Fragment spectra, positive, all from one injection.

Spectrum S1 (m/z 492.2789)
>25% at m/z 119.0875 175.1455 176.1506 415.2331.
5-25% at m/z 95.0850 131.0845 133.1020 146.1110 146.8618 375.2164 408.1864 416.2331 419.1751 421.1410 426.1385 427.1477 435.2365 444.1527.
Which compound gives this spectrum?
Ion formula probably C23H42NO10+. Much of the strong signal is not assigned to this ion. Retention time: 5.4 min.

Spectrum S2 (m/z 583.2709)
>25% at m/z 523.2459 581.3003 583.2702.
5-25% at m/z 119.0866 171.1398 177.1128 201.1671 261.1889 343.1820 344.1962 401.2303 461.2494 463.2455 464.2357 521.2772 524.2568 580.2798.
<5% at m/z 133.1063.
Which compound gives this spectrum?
Ion formula probably C27H44NaO12+. A better scan would help confirm this. Retention time: 5.4 min.

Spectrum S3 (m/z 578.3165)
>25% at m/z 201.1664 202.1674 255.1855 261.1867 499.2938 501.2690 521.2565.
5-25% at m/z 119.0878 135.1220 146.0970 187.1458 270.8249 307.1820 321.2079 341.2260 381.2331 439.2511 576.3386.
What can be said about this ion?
Ion formula probably C27H48NO12+. A better scan would help confirm this. Retention time: 5.4 min.

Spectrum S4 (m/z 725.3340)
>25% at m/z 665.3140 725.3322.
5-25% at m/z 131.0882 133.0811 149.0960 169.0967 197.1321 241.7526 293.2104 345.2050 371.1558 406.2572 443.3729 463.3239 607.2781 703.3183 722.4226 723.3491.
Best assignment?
Ion formula probably C34H54NaO15+. A better scan would help confirm this. Retention time: 5.5 min.

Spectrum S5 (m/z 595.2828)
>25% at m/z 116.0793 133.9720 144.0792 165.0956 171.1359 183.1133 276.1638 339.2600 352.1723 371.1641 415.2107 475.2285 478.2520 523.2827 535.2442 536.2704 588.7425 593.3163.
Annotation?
Ion formula probably C25H49NaO12P+. This ion alone may not settle the call. Retention time: 5.5 min.

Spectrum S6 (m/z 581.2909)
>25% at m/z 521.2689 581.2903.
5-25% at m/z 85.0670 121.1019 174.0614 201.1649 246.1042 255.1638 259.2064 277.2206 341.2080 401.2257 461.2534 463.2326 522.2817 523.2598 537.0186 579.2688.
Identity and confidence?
Ion formula probably C28H46NaO11+. A better scan would help confirm this. Retention time: 5.5 min.

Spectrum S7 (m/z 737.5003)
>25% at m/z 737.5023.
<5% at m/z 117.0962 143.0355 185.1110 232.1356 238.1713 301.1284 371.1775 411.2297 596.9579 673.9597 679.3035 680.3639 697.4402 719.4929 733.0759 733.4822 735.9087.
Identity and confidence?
The ion is C36H74NaO13+. This ion alone may not settle the call. Retention time: 5.5 min.

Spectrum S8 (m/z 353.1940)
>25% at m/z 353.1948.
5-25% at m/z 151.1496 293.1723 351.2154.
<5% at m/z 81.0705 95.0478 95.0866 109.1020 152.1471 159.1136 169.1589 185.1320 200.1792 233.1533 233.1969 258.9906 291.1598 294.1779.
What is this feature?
The ion is C17H30NaO6+. A better scan would help confirm this. Retention time: 5.6 min.

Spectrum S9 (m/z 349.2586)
>25% at m/z 199.1691 [C12H23O2+ (piece *CCOC(=O)CCCCCCCCC)].
5-25% at m/z 95.0847 [C7H11+] 151.1488 [C11H19+] 200.1732 211.1709 271.1924.
<5% at m/z 81.0683.
Which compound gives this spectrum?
[M+H]+ of C18H36O6, probably 2-[2-[2-(2-hydroxyethoxy)ethoxy]ethoxy]ethyl decanoate, CCCCCCCCCC(=O)OCCOCCOCCOCCO. Class: Fatty Acyls. Retention time: 5.6 min.
Structure candidates for C18H36O6 [M+H]+, most likely first: 0.71 2-[2-[2-(2-hydroxyethoxy)ethoxy]ethoxy]ethyl decanoate, CCCCCCCCCC(=O)OCCOCCOCCOCCO | 0.29 none of these

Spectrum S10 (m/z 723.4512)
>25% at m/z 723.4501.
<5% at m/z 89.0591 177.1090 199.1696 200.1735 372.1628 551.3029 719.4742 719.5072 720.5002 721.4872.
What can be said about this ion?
Tentatively CCCCCCCCCC(=O)OCCOCCOCCOCCOCCOCCOCCOCCOCCOCCOCCOCCO (C34H68O14, [M+Na]+). Retention time: 5.6 min.

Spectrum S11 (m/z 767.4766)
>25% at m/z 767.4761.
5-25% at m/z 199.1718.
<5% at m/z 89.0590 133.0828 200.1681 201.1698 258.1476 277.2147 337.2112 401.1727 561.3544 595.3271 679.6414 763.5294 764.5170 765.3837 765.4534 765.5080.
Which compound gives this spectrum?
Ion formula probably C36H72NaO15+. A better scan would help confirm this. Retention time: 5.6 min.

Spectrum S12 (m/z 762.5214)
>25% at m/z 199.1694 [C12H23O2+] 762.5200 [C36H76NO15+ (precursor)].
5-25% at m/z 89.0578 200.1740 745.4940 [C36H73O15+ (loss of NH3)].
<5% at m/z 117.1003 133.0831 177.1089 243.2009 385.1802 746.4927.
What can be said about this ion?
Tentatively CCCCCCCCCC(=O)OCCOCCOCCOCCOCCOCCOCCOCCOCCOCCOCCOCCOCCO (C36H72O15, [M+NH4]+). This ion alone may not settle the call. Retention time: 5.6 min.

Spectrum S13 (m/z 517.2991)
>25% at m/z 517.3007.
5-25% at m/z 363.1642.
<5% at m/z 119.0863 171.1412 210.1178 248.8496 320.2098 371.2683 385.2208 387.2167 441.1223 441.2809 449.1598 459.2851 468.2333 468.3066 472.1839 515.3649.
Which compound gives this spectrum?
The ion is C24H46NaO10+. This ion alone may not settle the call. Retention time: 5.6 min.

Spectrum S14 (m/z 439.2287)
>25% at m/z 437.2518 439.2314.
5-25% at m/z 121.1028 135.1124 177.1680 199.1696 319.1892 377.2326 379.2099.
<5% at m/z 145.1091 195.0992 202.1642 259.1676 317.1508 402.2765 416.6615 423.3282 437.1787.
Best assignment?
Ion formula probably C21H36NaO8+. A better scan would help confirm this. Retention time: 5.6 min.

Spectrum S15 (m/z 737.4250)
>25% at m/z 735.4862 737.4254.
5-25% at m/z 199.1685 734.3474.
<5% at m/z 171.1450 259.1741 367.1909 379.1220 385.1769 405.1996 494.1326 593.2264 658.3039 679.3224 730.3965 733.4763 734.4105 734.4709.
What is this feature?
Ion formula probably C34H66NaO15+. This ion alone may not settle the call. Retention time: 5.6 min.

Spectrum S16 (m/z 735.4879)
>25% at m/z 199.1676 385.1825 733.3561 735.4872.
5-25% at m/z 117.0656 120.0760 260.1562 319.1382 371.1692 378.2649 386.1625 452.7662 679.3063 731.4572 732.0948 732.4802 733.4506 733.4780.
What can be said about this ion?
Fragments with one fitting formula: 117.0656 C4H9N2O2+. Formula: undetermined. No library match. Retention time: 5.7 min.

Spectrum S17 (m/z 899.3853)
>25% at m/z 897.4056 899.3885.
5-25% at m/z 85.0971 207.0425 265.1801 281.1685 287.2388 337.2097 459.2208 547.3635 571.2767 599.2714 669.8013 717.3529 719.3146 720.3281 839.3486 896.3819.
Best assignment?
Ion formula probably C41H64NaO20+. A better scan would help confirm this. Retention time: 5.7 min.

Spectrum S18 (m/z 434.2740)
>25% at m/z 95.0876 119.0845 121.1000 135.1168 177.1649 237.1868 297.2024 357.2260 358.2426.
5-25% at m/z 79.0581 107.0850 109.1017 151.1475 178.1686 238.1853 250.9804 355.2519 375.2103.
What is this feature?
The ion is C21H40NO8+. A better scan would help confirm this. Retention time: 5.7 min.

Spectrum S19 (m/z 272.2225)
>25% at m/z 90.0550 [C3H8NO2+] 272.2251.
5-25% at m/z 81.0693 [C6H9+] 83.0774 95.0840 109.1044 135.0824 152.0528 183.1817 226.2614 229.1569 237.2217.
What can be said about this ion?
Likely formula C15H29NO3 ([M+H]+, ion C15H30NO3+). A better scan would help confirm this. Retention time: 5.7 min.
Structure candidates for C15H29NO3 [M+H]+, most likely first: 0.15 2-(dodecanoylamino)propanoic acid, CCCCCCCCCCCC(=O)NC(C)C(=O)O | 0.07 N-Dodecanoyl-N-methylglycine, CCCCCCCCCCCC(=O)N(C)CC(=O)O | 0.78 none of these

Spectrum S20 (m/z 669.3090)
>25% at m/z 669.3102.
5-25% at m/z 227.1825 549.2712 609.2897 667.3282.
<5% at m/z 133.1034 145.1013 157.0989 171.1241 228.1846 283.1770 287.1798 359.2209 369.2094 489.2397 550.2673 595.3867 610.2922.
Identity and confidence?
Ion formula probably C31H50NaO14+. Retention time: 5.7 min.

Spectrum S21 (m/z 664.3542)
>25% at m/z 185.1325 [C14H17+] 227.1801 [C17H23+] 587.3026 [C29H47O12+ (loss of C2H7NO2)].
5-25% at m/z 117.0756 131.0863 145.1037 157.1017 [C12H13+] 171.1131 199.1284 228.1812 257.8238 287.2099 337.2435 489.2393 527.2938 567.8144 588.3051 609.2793.
Best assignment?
Ion formula probably C31H54NO14+. Retention time: 5.7 min.

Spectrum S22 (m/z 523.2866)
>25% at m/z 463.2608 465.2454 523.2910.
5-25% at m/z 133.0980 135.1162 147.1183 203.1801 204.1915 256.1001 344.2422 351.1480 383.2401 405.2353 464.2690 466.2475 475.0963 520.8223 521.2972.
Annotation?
Fragments with one fitting formula: 135.1162 C10H15+. Formula: undetermined. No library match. Retention time: 5.8 min.

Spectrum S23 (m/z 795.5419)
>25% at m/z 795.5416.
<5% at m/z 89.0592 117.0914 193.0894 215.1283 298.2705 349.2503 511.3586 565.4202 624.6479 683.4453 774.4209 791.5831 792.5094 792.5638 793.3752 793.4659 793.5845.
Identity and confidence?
Ion formula probably C39H80NaO14+. This ion alone may not settle the call. Retention time: 5.8 min.

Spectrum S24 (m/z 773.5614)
>25% at m/z 117.0912 [C6H13O2+] 171.1370 [C10H19O2+] 175.1330 [C9H19O3+] 215.1296 233.1741 [C12H25O4+] 773.5585 [C39H81O14+ (precursor)].
5-25% at m/z 89.0602 [C4H9O2+] 118.0940 159.1136 163.1473 [C12H19+] 234.1792 291.2201 349.2569 [C18H37O6+] 419.1929 [C19H31O10+] 599.4487 737.0043 771.3970 771.4637.
What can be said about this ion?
Tentatively CC(O)COC(C)COC(C)COC(C)COC(C)COC(C)COC(C)COC(C)COC(C)COC(C)COC(C)COC(C)COC(C)CO (C39H80O14, [M+H]+). A better scan would help confirm this. Retention time: 5.8 min.
Structure candidates for C39H80O14 [M+H]+, most likely first: 0.66 CC(O)COC(C)COC(C)COC(C)COC(C)COC(C)COC(C)COC(C)COC(C)COC(C)COC(C)COC(C)COC(C)CO | 0.34 none of these

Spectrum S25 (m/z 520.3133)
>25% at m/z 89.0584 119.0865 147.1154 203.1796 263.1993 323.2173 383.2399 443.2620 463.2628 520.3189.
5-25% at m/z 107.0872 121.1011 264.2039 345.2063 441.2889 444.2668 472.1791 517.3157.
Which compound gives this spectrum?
Fragments with one fitting formula: 121.1011 C9H13+. Formula: undetermined. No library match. Retention time: 5.8 min.

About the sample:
Organism: Homo sapiens
MS platform: maXis impact HD
Study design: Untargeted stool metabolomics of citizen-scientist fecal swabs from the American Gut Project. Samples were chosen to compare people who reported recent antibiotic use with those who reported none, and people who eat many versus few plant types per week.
Extract: 90% ethanol-water
Method: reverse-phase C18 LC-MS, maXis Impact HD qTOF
Material: stool (fecal swab)
Project: American Gut Phase 1 - Metabolomics
Tags: human, stool, fecal, metabolome
